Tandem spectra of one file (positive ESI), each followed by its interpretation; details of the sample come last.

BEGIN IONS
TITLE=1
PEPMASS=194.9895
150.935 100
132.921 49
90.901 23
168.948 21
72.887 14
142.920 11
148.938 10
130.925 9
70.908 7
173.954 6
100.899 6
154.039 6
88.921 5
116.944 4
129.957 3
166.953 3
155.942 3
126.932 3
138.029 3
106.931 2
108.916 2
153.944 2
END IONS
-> Reads as inorganic or metal-containing ion. Eluted at 3 s.

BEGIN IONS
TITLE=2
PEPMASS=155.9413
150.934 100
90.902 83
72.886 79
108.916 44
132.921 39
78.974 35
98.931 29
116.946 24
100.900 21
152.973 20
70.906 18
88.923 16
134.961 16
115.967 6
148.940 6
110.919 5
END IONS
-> Reads as inorganic or metal-containing ion. Eluted at 3 s.

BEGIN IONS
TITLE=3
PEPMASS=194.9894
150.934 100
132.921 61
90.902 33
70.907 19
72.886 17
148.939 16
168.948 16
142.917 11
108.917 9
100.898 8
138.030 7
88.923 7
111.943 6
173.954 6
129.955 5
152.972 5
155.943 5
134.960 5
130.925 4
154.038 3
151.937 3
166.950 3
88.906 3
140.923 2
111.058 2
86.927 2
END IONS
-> Reads as inorganic or metal-containing ion. Eluted at 5 s.

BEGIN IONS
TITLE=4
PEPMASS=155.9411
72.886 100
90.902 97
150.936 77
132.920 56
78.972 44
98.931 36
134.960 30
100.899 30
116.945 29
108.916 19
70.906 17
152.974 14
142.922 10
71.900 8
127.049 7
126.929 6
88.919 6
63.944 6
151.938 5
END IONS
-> Reads as inorganic or metal-containing ion. Eluted at 5 s.

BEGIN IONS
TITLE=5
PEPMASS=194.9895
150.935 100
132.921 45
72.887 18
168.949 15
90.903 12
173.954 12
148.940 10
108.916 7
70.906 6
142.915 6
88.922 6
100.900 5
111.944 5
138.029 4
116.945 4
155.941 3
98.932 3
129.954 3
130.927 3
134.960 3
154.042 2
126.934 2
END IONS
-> Reads as inorganic or metal-containing ion. Eluted at 7 s.

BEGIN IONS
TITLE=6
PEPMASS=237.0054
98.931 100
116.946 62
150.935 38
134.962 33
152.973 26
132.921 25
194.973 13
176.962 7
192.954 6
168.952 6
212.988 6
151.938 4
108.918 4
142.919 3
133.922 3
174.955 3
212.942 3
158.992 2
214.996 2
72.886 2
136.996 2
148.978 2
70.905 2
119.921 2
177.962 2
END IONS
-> Reads as inorganic or metal-containing ion. Eluted at 10 s.

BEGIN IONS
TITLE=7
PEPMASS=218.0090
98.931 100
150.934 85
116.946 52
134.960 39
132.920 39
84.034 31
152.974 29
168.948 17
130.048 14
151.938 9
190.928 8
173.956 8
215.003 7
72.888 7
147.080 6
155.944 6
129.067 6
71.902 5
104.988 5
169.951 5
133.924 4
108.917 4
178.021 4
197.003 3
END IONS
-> Reads as inorganic or metal-containing ion. Eluted at 11 s.

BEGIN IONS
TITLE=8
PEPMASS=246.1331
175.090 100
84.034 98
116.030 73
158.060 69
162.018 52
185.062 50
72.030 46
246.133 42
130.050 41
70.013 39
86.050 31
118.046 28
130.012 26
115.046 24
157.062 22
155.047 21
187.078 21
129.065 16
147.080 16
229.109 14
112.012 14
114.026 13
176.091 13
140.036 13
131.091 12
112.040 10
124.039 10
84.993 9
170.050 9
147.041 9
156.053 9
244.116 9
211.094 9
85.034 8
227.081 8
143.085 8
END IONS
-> Fragments with one fitting formula: 112.040 C5H6NO2+. Eluted at 17 s.

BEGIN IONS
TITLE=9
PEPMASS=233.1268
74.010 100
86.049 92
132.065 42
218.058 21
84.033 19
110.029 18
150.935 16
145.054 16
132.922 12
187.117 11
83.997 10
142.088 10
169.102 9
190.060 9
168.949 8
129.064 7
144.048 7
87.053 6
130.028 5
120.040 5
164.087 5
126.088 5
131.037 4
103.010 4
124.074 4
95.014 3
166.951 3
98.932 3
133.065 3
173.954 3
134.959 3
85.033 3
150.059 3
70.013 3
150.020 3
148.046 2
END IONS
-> No annotation. Eluted at 33 s.

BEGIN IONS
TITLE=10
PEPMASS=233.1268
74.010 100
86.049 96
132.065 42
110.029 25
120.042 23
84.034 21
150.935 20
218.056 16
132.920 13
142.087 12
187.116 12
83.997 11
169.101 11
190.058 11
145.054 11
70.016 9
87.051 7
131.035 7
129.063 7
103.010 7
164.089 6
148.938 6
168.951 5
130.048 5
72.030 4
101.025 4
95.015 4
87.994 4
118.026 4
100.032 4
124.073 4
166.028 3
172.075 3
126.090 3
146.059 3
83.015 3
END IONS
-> Fragments with one fitting formula: 142.087 C7H12NO2+. Eluted at 35 s.

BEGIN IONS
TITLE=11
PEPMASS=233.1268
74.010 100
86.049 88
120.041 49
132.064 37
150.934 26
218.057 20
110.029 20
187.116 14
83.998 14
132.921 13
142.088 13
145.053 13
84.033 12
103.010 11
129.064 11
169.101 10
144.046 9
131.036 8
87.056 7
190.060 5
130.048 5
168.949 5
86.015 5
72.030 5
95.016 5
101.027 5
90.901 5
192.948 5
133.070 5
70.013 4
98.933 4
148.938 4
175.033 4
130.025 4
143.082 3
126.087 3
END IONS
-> Fragments with one fitting formula: 87.056 C3H7N2O+. Eluted at 36 s.

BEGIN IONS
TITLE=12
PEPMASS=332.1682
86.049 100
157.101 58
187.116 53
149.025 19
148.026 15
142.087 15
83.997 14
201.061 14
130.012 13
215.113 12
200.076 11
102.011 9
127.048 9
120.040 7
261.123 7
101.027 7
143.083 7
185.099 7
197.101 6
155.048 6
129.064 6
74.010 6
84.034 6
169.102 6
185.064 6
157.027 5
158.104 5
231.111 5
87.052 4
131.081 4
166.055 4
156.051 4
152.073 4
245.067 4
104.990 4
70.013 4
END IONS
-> Fragments with one fitting formula: 169.102 C13H13+, 142.087 C7H12NO2+. Eluted at 37 s.

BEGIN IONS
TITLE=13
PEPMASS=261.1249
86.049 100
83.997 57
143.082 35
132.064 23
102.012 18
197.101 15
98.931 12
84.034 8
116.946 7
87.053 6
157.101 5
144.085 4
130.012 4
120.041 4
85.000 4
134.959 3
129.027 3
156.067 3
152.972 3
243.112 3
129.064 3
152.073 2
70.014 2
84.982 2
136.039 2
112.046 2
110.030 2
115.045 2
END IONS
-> Fragments with one fitting formula: 157.101 C12H13+, 132.064 C5H10NO3+. Eluted at 38 s.

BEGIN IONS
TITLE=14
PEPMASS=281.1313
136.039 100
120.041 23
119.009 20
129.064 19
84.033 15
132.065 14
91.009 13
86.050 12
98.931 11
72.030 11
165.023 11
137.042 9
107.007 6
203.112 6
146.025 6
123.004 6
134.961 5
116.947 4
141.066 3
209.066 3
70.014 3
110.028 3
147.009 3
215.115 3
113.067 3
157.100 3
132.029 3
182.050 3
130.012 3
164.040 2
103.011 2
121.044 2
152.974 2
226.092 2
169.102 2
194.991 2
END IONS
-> Ranked ion formulas (unconfirmed): C14H18FN2O3+ (score 0.11, explains 40%). Fragments with one fitting formula: 132.065 C5H10NO3+. Eluted at 39 s.

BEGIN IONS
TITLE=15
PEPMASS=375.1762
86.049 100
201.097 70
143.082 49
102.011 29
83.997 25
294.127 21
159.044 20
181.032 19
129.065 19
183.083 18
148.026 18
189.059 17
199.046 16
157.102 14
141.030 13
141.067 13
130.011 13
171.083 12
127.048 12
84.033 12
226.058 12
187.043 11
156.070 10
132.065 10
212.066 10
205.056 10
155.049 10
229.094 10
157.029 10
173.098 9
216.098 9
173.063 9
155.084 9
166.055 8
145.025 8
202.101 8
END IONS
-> Fragments with one fitting formula: 157.102 C12H13+, 132.065 C5H10NO3+. Eluted at 46 s.

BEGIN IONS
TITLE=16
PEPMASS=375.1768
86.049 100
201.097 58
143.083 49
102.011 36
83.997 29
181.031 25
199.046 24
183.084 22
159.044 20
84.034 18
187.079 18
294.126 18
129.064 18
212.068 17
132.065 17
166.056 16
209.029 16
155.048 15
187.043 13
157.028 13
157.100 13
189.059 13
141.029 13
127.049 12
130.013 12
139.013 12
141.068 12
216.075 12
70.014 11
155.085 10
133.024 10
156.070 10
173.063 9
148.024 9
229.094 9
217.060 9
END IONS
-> Fragments with one fitting formula: 141.029 C5H5N2O3+, 139.013 C5H3N2O3+, 132.065 C5H10NO3+. Eluted at 50 s.

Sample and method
Instrument: impact HD
Study design: Four DSMZ bacterial strains were cultured in four DSMZ media at two temperatures and extracted with methanol or water by C18 SPE. The exometabolome was profiled by LC-MS/MS to validate the predicted ngercheumicin nonribosomal peptide cluster of Photobacterium galatheae.
Preparation in this study: Culture extracts by C18 SPE, resuspended in 80% methanol with amitriptyline standard; UltiMate 3000 UPLC, Kinetex C18 column (50x2.1 mm), Maxis Q-TOF, ESI positive, 5-100% acetonitrile gradient.
Run type: medium control
Setting: growth temperature 30 C
Medium: DSMZ medium 1
Extract: water
Dataset: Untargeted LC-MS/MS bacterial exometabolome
Tags: Natural products
